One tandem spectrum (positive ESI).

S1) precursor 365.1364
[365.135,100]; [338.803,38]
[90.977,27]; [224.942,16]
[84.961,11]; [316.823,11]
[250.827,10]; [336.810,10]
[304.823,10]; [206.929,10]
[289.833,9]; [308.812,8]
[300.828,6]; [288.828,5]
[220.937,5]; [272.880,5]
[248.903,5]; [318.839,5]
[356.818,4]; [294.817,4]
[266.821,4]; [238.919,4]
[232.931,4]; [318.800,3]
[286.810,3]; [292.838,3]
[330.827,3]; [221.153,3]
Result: The ion is C20H22NaO5+. Another ion of the same compound would help confirm this. Some main peaks are unassigned, so the spectrum may be mixed. Eluted at 472 s.

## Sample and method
Listed for the study as a whole: Homo sapiens, environmental samples
Acquired on: Orbitrap (Q-Exactive)
Study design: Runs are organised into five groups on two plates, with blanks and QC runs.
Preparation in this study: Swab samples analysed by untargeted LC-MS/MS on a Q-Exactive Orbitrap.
Material: swab
Repository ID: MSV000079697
